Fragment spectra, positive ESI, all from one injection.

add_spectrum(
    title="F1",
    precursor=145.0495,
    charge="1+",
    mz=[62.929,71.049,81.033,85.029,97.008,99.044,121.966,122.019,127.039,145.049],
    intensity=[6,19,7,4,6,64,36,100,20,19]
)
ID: Composition C6H9O4+; not identified further. Much of the strong signal is not assigned to this ion. Retention time: 702 s.

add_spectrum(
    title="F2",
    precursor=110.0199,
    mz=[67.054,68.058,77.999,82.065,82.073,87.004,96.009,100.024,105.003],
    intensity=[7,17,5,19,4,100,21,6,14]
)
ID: Likely magnesium adduct ion: MgC2H4N3O+. A better scan would help confirm this. (p = 0.90). Retention time: 702 s.

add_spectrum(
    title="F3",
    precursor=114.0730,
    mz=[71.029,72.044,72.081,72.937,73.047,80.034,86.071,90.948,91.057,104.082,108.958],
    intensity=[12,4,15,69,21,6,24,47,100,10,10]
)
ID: Unassigned. Retention time: 706 s.

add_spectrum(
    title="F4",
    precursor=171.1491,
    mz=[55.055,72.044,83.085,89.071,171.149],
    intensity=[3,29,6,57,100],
    assignment=["C4H7+","C3H6NO+","C6H11+","C3H9N2O+","C9H19N2O+ (precursor)"]
)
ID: C9H19N2O+; most likely C9H18N2O as [M+H]+. No structure assigned. (p = 0.90). Retention time: 706 s.
Ranked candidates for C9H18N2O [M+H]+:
3-Cyclohexyl-1,1-dimethylurea, CN(C)C(=O)NC1CCCCC1 0.28
none of these 0.72

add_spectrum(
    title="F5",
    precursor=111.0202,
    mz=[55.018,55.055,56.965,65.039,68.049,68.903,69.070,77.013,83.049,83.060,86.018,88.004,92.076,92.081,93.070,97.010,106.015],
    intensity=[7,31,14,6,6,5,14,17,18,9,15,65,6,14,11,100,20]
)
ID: Ion formula probably C4H8KO+. This ion alone may not settle the call. Much of the strong signal is not assigned to this ion. Retention time: 707 s.

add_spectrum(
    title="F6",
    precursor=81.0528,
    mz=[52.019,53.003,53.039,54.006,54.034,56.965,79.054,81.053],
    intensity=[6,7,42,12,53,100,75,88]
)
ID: Unknown. Retention time: 707 s.

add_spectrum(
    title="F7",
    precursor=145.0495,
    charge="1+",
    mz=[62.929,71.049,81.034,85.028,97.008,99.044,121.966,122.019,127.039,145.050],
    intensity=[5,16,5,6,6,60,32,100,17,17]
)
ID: Composition C6H9O4+; not identified further. Much of the strong signal is not assigned to this ion. Retention time: 708 s.

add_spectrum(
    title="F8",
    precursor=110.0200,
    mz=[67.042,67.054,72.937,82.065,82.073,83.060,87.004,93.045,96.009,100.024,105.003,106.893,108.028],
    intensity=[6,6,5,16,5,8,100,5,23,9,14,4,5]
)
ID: Likely magnesium adduct ion: MgC2H4N3O+. A better scan would help confirm this. (p = 0.90). Retention time: 708 s.

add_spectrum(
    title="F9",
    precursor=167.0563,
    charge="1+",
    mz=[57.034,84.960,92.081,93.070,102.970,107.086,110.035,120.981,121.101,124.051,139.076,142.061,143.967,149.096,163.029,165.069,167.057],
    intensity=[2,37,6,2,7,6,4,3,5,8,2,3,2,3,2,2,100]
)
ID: C6H7N4O2+; most likely C6H6N4O2 as [M+H]+. No structure assigned. Retention time: 709 s.

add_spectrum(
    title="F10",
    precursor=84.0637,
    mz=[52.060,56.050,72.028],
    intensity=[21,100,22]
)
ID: C4H7N2+; most likely C4H6N2 as [M+H]+. No structure assigned. The selected precursor is its M+1 isotope peak. (p = 0.75). Retention time: 711 s.

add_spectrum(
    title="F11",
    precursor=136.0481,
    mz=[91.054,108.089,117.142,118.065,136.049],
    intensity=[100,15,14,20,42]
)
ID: Ion formula probably C4H7N3NaO+. Retention time: 712 s.

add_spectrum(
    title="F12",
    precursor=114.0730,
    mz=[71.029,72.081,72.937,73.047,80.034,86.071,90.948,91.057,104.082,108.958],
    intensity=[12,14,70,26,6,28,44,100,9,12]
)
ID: Not annotated. Retention time: 712 s.

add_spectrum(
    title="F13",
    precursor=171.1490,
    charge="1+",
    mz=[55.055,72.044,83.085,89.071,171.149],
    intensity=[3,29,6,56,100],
    assignment=["C4H7+","C3H6NO+","C6H11+","C3H9N2O+","C9H19N2O+ (precursor)"]
)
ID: C9H19N2O+; most likely C9H18N2O as [M+H]+. No structure assigned. (p = 0.90). Retention time: 712 s.
Ranked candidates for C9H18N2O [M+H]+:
3-Cyclohexyl-1,1-dimethylurea, CN(C)C(=O)NC1CCCCC1 0.28
none of these 0.72

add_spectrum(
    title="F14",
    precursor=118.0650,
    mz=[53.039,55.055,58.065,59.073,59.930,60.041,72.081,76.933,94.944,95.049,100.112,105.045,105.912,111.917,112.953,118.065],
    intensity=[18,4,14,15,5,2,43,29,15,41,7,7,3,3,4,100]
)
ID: Composition C8H8N+; not identified further. Retention time: 713 s.

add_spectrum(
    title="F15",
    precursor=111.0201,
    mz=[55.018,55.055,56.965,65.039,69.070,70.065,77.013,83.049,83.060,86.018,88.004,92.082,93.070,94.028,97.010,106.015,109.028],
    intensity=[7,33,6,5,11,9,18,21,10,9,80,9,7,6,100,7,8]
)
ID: Ion formula probably C4H8KO+. This ion alone may not settle the call. Much of the strong signal is not assigned to this ion. Retention time: 713 s.

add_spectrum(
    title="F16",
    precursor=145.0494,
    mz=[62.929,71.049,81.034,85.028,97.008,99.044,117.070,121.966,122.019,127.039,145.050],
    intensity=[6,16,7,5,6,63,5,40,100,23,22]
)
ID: Composition C6H9O4+; not identified further. Much of the strong signal is not assigned to this ion. Retention time: 714 s.

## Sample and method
Organism: Homo sapiens
Material: breast milk
Method: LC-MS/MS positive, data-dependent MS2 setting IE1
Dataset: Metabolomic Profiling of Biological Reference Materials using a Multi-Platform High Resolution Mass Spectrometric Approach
Tags: Metabolomics, Biofluid
